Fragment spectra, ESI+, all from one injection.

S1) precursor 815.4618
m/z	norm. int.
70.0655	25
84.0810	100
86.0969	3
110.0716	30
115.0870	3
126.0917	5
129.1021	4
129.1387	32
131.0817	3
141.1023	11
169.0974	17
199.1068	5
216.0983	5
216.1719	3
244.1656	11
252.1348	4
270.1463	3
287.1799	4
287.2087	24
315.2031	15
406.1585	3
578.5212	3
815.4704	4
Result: Fragments with one fitting formula: 169.0974 C8H13N2O2+, 141.1023 C7H13N2O+, 129.1387 C7H17N2+, 110.0716 C5H8N3+, 84.0810 C5H10N+, 70.0655 C4H8N+. Often a marker: 110.0716 (histidine immonium), 84.0810 (lysine or pipecolate immonium), 70.0655 (proline immonium); isomers are possible. It comes off at 0.5 min.

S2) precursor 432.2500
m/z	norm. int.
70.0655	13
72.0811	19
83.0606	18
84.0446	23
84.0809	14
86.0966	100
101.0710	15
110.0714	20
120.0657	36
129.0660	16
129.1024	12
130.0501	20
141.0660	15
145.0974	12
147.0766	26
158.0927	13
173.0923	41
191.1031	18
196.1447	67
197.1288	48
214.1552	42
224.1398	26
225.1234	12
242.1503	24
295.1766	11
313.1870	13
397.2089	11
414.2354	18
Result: Fragments with one fitting formula: 173.0923 C7H13N2O3+, 158.0927 C6H12N3O2+, 147.0766 C5H11N2O3+, 145.0974 C6H13N2O2+, 141.0660 C6H9N2O2+, 130.0501 C5H8NO3+, 129.1024 C6H13N2O+, 129.0660 C5H9N2O2+, 120.0657 C4H10NO3+, 110.0714 C5H8N3+, 101.0710 C4H9N2O+, 86.0966 C5H12N+, 84.0809 C5H10N+, 84.0446 C4H6NO+, 83.0606 C4H7N2+, 72.0811 C4H10N+, 70.0655 C4H8N+. Often a marker: 110.0714 (histidine immonium), 86.0966 (leucine or isoleucine immonium), 84.0446 (glutamate or glutamine fragment); isomers are possible. Ranked ion formulas (unconfirmed): C23H34N3O5+, score 0.26. It comes off at 0.5 min.

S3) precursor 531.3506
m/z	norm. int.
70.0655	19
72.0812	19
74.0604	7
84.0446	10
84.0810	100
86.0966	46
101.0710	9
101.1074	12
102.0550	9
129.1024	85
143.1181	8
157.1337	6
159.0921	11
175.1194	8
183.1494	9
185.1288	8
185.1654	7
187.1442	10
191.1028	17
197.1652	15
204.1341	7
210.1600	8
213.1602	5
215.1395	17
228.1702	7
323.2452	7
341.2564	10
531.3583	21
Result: Likely formula C24H46N6O7 ([M+H]+, ion C24H47N6O7+). Class: Carboxylic acids and derivatives. Estimated probability 0.80. It comes off at 0.6 min.
Assigned peaks: m/z 70.0655 C4H8N+ | m/z 72.0812 C4H10N+ | m/z 74.0604 C3H8NO+ | m/z 84.0446 C4H6NO+ | m/z 84.0810 C5H10N+ | m/z 86.0966 C5H12N+ | m/z 101.0710 C4H9N2O+ | m/z 101.1074 C5H13N2+ | m/z 102.0550 C4H8NO2+ | m/z 129.1024 C6H13N2O+ | m/z 143.1181 C7H15N2O+ | m/z 157.1337 C8H17N2O+ | m/z 159.0921 C10H11N2+ | m/z 175.1194 C6H15N4O2+ | m/z 183.1494 C10H19N2O+ | m/z 185.1288 C9H17N2O2+ | m/z 185.1654 C10H21N2O+ | m/z 187.1442 C9H19N2O2+ | m/z 191.1028 C7H15N2O4+ | m/z 197.1652 C11H21N2O+ | m/z 204.1341 C8H18N3O3+ | m/z 210.1600 C11H20N3O+ | m/z 213.1602 C11H21N2O2+ | m/z 215.1395 C10H19N2O3+ | m/z 228.1702 C11H22N3O2+ | m/z 323.2452 C17H31N4O2+

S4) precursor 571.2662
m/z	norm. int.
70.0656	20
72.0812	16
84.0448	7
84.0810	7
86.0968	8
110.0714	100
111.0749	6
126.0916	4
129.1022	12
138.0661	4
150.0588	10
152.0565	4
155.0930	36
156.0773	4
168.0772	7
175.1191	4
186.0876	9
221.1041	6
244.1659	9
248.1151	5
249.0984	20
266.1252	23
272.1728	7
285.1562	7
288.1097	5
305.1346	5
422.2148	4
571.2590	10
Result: [M+H]+ of C23H38N8O7S; probably CSCCC(NC(=O)C(NC(=O)CNC(=O)C(CCC(N)=O)NC(=O)C(N)Cc1cnc[nH]1)C(C)C)C(=O)O or a near isomer. Estimated probability 0.72. It comes off at 0.5 min.
Structure candidates for C23H38N8O7S [M+H]+, most likely first: 0.72 CSCCC(NC(=O)C(NC(=O)CNC(=O)C(CCC(N)=O)NC(=O)C(N)Cc1cnc[nH]1)C(C)C)C(=O)O | 0.28 something else
Assigned peaks: m/z 70.0656 C4H8N+ | m/z 72.0812 C4H10N+ | m/z 84.0448 C4H6NO+ | m/z 84.0810 C5H10N+ | m/z 86.0968 C5H12N+ | m/z 110.0714 C5H8N3+ | m/z 126.0916 C7H12NO+ | m/z 129.1022 C6H13N2O+ | m/z 138.0661 C6H8N3O+ | m/z 150.0588 C5H12NO2S+ | m/z 155.0930 C6H11N4O+ | m/z 156.0773 C6H10N3O2+ | m/z 168.0772 C7H10N3O2+ | m/z 175.1191 C6H15N4O2+ | m/z 186.0876 C7H12N3O3+ | m/z 221.1041 C10H13N4O2+ | m/z 244.1659 C11H22N3O3+ | m/z 248.1151 C11H14N5O2+ | m/z 249.0984 C11H13N4O3+ | m/z 266.1252 C11H16N5O3+ | m/z 272.1728 C11H22N5O3+ | m/z 285.1562 C12H21N4O4+ | m/z 422.2148 C18H28N7O5+ (loss of C5H11NO2S)

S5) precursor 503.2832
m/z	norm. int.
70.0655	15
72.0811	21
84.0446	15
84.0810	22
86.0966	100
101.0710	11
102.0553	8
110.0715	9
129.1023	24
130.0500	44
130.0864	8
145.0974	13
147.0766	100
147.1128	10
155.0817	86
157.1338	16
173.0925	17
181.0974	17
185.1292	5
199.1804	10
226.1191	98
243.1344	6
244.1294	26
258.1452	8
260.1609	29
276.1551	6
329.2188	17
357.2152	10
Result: Tentative composition C21H39N6O8+. This ion alone may not settle the call. Estimated probability 0.59. It comes off at 0.6 min.
Assigned peaks: m/z 70.0655 C4H8N+ | m/z 72.0811 C4H10N+ | m/z 84.0446 C4H6NO+ | m/z 84.0810 C5H10N+ | m/z 86.0966 C5H12N+ | m/z 101.0710 C4H9N2O+ | m/z 102.0553 C4H8NO2+ | m/z 110.0715 C5H8N3+ | m/z 129.1023 C6H13N2O+ | m/z 130.0500 C5H8NO3+ | m/z 130.0864 C6H12NO2+ | m/z 145.0974 C6H13N2O2+ | m/z 147.0766 C5H11N2O3+ | m/z 147.1128 C6H15N2O2+ | m/z 155.0817 C7H11N2O2+ | m/z 157.1338 C8H17N2O+ | m/z 173.0925 C7H13N2O3+ | m/z 181.0974 C9H13N2O2+ | m/z 185.1292 C9H17N2O2+ | m/z 199.1804 C11H23N2O+ | m/z 226.1191 C10H16N3O3+ | m/z 243.1344 C11H19N2O4+ | m/z 244.1294 C10H18N3O4+ | m/z 258.1452 C11H20N3O4+ | m/z 260.1609 C11H22N3O4+ | m/z 276.1551 C11H22N3O5+ | m/z 329.2188 C15H29N4O4+ (loss of C6H10N2O4)

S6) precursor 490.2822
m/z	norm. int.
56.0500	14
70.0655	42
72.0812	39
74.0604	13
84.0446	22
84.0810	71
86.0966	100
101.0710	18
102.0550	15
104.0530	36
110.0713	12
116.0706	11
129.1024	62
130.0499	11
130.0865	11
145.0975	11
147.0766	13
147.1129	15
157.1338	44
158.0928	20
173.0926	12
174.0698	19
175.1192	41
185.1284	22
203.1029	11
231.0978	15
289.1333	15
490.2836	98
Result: Tentative composition C20H40N7O5S+. Estimated probability 0.53. It comes off at 0.5 min.
Assigned peaks: m/z 56.0500 C3H6N+ | m/z 70.0655 C4H8N+ | m/z 72.0812 C4H10N+ | m/z 74.0604 C3H8NO+ | m/z 84.0446 C4H6NO+ | m/z 84.0810 C5H10N+ | m/z 86.0966 C5H12N+ | m/z 101.0710 C4H9N2O+ | m/z 102.0550 C4H8NO2+ | m/z 104.0530 C4H10NS+ | m/z 110.0713 C5H8N3+ | m/z 116.0706 C5H10NO2+ | m/z 129.1024 C6H13N2O+ | m/z 130.0499 C5H8NO3+ | m/z 130.0865 C6H12NO2+ | m/z 145.0975 C6H13N2O2+ | m/z 147.0766 C5H11N2O3+ | m/z 147.1129 C6H15N2O2+ | m/z 157.1338 C8H17N2O+ | m/z 158.0928 C6H12N3O2+ | m/z 173.0926 C7H13N2O3+ | m/z 174.0698 C6H12N3OS+ | m/z 175.1192 C6H15N4O2+ | m/z 185.1284 C9H17N2O2+ | m/z 203.1029 C8H15N2O4+ | m/z 231.0978 C9H15N2O5+ | m/z 289.1333 C11H21N4O3S+ | m/z 490.2836 C20H40N7O5S+ (precursor)

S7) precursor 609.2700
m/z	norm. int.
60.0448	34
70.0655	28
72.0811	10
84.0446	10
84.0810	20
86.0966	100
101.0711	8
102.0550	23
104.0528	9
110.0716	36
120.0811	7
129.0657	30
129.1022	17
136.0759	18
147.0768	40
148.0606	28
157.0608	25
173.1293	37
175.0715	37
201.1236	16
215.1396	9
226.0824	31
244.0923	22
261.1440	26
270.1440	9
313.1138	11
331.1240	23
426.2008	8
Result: Likely formula C23H40N6O13 ([M+H]+, ion C23H41N6O13+). Estimated probability 0.88. It comes off at 0.6 min.
Structure candidates for C23H40N6O13 [M+H]+, most likely first: 0.16 CC(C)CC(NC(=O)C(CO)NC(=O)C(CO)NC(=O)C(CO)NC(=O)C(N)CO)C(=O)NC(CCC(=O)O)C(=O)O (in silico) | 0.84 something else
Assigned peaks: m/z 60.0448 C2H6NO+ | m/z 70.0655 C4H8N+ | m/z 72.0811 C4H10N+ | m/z 84.0446 C4H6NO+ | m/z 84.0810 C5H10N+ | m/z 86.0966 C5H12N+ | m/z 101.0711 C4H9N2O+ | m/z 102.0550 C4H8NO2+ | m/z 110.0716 C5H8N3+ | m/z 120.0811 C8H10N+ | m/z 129.0657 C5H9N2O2+ | m/z 129.1022 C6H13N2O+ | m/z 136.0759 C8H10NO+ | m/z 147.0768 C5H11N2O3+ | m/z 148.0606 C5H10NO4+ | m/z 157.0608 C6H9N2O3+ | m/z 173.1293 C8H17N2O2+ | m/z 175.0715 C6H11N2O4+ | m/z 201.1236 C9H17N2O3+ | m/z 215.1396 C10H19N2O3+ | m/z 226.0824 C9H12N3O4+ | m/z 244.0923 C9H14N3O5+ | m/z 261.1440 C11H21N2O5+

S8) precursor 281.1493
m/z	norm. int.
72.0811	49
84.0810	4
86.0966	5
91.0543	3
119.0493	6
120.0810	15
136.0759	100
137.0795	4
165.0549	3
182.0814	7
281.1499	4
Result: Tentatively Val-Tyr, CC(C)C(N)C(=O)NC(Cc1ccc(O)cc1)C(=O)O or a related isomer (C14H20N2O4, [M+H]+). Estimated probability 0.69. It comes off at 0.5 min.
Structure candidates for C14H20N2O4 [M+H]+, most likely first: 0.22 Val-Tyr, CC(C)C(N)C(=O)NC(Cc1ccc(O)cc1)C(=O)O | 0.05 Tyrosyl-Valine, CC(C)C(NC(=O)C(N)Cc1ccc(O)cc1)C(=O)O | 0.73 something else
Assigned peaks: m/z 72.0811 C4H10N+ | m/z 86.0966 C5H12N+ (loss of C9H9NO4) | m/z 119.0493 C8H7O+ (loss of C6H14N2O3) | m/z 120.0810 C8H10N+ (loss of C6H11NO4) | m/z 136.0759 C8H10NO+ (loss of C6H11NO3) | m/z 182.0814 C9H12NO3+ (loss of C5H9NO) | m/z 281.1499 C14H21N2O4+ (precursor)

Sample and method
Sample origin: Mus musculus
Mass spectrometer: Q Exactive
This injection: extract: methanol-water (1:1); material: colon; method: reverse phase C18, positive ESI, Q Exactive
Data set: ABX 3D Mouse Plates 1-16
Repository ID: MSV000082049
